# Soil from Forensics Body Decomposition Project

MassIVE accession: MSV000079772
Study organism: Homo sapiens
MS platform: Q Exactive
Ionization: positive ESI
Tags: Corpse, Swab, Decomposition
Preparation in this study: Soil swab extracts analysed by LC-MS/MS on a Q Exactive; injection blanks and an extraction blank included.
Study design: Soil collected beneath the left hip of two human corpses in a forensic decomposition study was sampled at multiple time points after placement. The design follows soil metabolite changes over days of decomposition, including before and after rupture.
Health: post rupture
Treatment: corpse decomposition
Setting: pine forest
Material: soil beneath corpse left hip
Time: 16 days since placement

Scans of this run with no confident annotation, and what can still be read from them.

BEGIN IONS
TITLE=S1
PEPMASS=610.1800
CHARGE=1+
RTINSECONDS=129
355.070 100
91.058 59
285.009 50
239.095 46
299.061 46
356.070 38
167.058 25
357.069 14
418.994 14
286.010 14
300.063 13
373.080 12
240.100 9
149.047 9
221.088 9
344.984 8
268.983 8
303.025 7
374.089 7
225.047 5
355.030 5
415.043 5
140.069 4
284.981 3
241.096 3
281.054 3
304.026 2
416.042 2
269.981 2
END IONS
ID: Likely siloxane background ion. Estimated probability 0.95.

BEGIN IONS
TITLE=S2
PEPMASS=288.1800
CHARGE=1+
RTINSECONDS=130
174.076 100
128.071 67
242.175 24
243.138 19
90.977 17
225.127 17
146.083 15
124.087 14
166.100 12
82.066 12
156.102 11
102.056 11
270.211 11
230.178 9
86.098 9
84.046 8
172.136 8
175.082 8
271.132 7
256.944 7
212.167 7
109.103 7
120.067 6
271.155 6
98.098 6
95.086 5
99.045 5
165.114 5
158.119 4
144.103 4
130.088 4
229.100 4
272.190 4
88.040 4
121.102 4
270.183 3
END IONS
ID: Ion C14H26NO5+, likely [M+H]+ of C14H25NO5; structure open. Likely class: Carboxylic acids and derivatives. Estimated probability 0.81.
Peak formulas, by exact mass: 82.066 C5H8N+; 95.086 C7H11+; 99.045 C5H7O2+; 128.071 C6H10NO2+; 156.102 C8H14NO2+; 166.100 C10H14O2+•; 174.076 C7H12NO4+; 242.175 C13H24NO3+ (CH2O2 lost); 271.155 C14H23O5+ (NH3 lost)

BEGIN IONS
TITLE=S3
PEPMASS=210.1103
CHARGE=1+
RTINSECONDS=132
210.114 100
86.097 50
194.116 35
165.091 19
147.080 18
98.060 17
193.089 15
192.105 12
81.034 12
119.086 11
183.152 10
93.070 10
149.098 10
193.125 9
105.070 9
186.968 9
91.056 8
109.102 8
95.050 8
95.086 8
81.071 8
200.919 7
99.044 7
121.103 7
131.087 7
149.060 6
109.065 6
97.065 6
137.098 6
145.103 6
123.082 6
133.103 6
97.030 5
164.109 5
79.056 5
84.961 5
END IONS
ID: Low-mass fragments fit 109.102 C8H13+, 99.044 C5H7O2+, 98.060 C5H8NO+, 97.065 C6H9O+, 95.086 C7H11+, 86.097 C5H12N+.

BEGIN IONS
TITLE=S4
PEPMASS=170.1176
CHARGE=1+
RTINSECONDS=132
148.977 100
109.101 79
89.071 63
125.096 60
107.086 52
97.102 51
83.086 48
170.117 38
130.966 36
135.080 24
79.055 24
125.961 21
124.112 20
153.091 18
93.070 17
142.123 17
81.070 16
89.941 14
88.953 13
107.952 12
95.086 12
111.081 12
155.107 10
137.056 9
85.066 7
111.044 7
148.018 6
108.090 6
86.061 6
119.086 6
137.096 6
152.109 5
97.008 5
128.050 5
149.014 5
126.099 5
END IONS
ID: Composition C9H16NO2+; not identified further. Estimated probability 1.00.
Peak formulas, by exact mass: 79.055 C6H7+ (C3H9NO2 lost); 81.070 C6H9+ (C3H7NO2 lost); 83.086 C6H11+ (C3H5NO2 lost); 93.070 C7H9+ (C2H7NO2 lost); 95.086 C7H11+ (C2H5NO2 lost); 97.102 C7H13+ (C2H3NO2 lost); 107.086 C8H11+ (CH5NO2 lost); 109.101 C8H13+ (CH3NO2 lost); 111.044 C6H7O2+ (C3H9N lost); 111.081 C7H11O+ (C2H5NO lost); 124.112 C8H14N+ (CH2O2 lost); 125.096 C8H13O+ (CH3NO lost); 135.080 C9H11O+ (H2O + NH3 lost); 142.123 C8H16NO+ (CO lost); 153.091 C9H13O2+ (NH3 lost); 170.117 precursor

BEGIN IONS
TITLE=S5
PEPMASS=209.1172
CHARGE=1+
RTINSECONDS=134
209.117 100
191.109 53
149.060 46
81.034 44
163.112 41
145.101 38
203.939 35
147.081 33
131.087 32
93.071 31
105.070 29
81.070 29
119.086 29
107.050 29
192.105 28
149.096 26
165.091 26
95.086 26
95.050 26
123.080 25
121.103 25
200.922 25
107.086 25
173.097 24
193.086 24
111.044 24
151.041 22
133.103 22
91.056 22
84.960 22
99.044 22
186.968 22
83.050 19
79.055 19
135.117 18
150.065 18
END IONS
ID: Composition C12H17O3+; not identified further. Estimated probability 1.00.
Peak formulas, by exact mass: 79.055 C6H7+; 81.034 C5H5O+; 81.070 C6H9+; 83.050 C5H7O+; 95.050 C6H7O+; 95.086 C7H11+; 99.044 C5H7O2+; 105.070 C8H9+; 107.050 C7H7O+; 107.086 C8H11+; 111.044 C6H7O2+ (C6H10O lost); 119.086 C9H11+ (C3H6O3 lost); 123.080 C8H11O+ (C4H6O2 lost); 145.101 C11H13+ (CH2O2 + H2O lost); 147.081 C10H11O+ (C2H6O2 lost); 149.060 C9H9O2+ (C3H8O lost); 149.096 C10H13O+ (C2H4O2 lost); 163.112 C11H15O+ (CH2O2 lost); 165.091 C10H13O2+ (C2H4O lost); 173.097 C12H13O+ (2 H2O lost); 193.086 C11H13O3+ (CH4 lost); 209.117 precursor

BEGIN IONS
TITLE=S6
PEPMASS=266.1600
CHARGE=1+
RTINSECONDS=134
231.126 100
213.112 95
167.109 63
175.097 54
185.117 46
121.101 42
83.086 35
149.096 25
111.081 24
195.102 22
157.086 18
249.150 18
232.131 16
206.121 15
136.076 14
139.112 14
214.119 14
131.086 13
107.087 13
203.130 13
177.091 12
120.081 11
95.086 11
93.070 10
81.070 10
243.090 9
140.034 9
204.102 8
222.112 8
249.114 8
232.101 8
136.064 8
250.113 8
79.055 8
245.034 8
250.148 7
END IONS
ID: Composition C11H24NO6+; not identified further. Likely class: Hydroxy acids and derivatives. Estimated probability 1.00.
Peak formulas, by exact mass: 81.070 C6H9+; 83.086 C6H11+; 93.070 C7H9+; 95.086 C7H11+; 111.081 C7H11O+; 131.086 C10H11+; 139.112 C9H15O+; 149.096 C10H13O+; 157.086 C8H13O3+; 175.097 C8H15O4+ (C3H9NO2 lost); 177.091 C11H13O2+ (H11NO4 lost); 185.117 C10H17O3+ (CH7NO3 lost); 195.102 C11H15O3+ (H9NO3 lost); 213.112 C11H17O4+ (2 H2O + NH3 lost)

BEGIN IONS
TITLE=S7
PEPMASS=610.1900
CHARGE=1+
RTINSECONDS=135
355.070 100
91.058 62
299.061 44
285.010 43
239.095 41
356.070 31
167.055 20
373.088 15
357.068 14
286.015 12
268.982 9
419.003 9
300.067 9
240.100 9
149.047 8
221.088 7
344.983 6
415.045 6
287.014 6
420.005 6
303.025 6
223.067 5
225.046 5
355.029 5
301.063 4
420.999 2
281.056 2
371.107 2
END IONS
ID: Likely siloxane background ion. Estimated probability 0.95.

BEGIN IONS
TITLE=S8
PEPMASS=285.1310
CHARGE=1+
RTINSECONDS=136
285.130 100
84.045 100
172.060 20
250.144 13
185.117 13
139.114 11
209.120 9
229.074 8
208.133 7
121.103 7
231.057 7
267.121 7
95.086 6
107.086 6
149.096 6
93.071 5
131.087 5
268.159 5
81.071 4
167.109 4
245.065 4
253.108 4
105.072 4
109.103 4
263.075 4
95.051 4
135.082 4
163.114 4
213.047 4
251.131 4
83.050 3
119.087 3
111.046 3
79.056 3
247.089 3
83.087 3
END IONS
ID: Best ion formula, uncertain: C12H22NaO6+. This ion alone may not settle the call. Much of the strong signal is not assigned to this ion.

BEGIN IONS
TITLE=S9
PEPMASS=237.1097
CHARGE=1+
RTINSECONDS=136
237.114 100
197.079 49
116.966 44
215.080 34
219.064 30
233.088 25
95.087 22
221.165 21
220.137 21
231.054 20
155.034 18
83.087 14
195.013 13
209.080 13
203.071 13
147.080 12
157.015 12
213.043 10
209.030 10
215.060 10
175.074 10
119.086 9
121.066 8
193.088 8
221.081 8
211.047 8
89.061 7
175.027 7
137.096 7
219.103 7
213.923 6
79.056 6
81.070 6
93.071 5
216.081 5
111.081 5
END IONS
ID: Precursor loses C2H4 to 209.080. Low-mass fragments fit 137.096 C9H13O+, 111.081 C7H11O+, 81.070 C6H9+.

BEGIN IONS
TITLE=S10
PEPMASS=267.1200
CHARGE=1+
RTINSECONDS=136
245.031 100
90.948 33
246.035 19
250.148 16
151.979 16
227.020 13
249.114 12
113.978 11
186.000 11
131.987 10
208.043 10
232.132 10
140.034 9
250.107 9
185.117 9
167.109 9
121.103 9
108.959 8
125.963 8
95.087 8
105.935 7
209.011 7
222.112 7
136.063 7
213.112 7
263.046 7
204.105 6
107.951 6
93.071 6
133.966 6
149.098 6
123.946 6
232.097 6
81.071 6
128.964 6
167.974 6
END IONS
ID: Not annotated.

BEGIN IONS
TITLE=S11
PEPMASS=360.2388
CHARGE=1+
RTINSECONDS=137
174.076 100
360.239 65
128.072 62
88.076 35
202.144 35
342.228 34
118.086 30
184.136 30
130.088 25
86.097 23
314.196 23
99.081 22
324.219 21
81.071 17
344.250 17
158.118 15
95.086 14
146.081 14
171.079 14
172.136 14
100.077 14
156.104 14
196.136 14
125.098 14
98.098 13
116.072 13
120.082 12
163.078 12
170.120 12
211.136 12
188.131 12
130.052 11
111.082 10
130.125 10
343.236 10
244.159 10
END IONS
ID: Best ion formula, uncertain: C18H34NO6+. This scan alone may not settle the call. Estimated probability 0.67.
Peak formulas, by exact mass: 81.071 C6H9+; 86.097 C5H12N+; 88.076 C4H10NO+; 95.086 C7H11+; 99.081 C6H11O+; 118.086 C5H12NO2+; 146.081 C6H12NO3+; 158.118 C8H16NO2+; 174.076 C7H12NO4+; 202.144 C10H20NO3+; 211.136 C15H17N+•; 314.196 C16H28NO5+ (C2H6O lost); 342.228 C18H32NO5+ (H2O lost); 360.239 precursor

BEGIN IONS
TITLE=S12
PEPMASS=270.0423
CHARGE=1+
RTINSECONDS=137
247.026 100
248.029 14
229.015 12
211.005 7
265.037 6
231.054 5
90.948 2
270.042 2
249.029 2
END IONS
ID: Likely metal adduct ion. Estimated probability 0.51.

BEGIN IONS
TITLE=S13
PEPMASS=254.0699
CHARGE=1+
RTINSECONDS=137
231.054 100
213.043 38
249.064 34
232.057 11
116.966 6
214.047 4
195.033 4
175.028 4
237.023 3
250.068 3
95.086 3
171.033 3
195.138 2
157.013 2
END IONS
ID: Likely metal adduct ion. Estimated probability 0.73.

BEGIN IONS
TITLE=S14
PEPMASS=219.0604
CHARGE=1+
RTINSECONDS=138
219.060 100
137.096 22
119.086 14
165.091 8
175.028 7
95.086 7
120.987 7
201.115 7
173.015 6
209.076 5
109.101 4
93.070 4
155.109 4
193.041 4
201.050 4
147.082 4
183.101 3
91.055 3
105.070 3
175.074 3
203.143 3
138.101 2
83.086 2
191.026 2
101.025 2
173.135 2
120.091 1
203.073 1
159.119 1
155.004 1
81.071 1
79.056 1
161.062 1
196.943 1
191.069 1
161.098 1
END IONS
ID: Precursor loses H2O to 201.050. Low-mass fragments fit 119.086 C9H11+, 105.070 C8H9+, 93.070 C7H9+, 91.055 C7H7+.

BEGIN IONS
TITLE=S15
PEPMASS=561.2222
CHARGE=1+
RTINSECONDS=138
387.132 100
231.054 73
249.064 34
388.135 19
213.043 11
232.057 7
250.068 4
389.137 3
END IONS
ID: Tentative formulas, best first: C23H37N4O10S+ (97% of fragment height).

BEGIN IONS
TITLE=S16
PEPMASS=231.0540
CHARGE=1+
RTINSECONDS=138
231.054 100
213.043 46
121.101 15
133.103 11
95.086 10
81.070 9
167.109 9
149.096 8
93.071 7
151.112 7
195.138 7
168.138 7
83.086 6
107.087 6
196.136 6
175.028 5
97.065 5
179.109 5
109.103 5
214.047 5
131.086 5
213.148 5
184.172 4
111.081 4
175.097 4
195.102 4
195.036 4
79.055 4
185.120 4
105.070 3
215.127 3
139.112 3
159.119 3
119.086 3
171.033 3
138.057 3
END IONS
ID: Precursor loses H2O to 213.043. Low-mass fragments fit 111.081 C7H11O+, 97.065 C6H9O+, 95.086 C7H11+, 83.086 C6H11+, 81.070 C6H9+, 79.055 C6H7+.
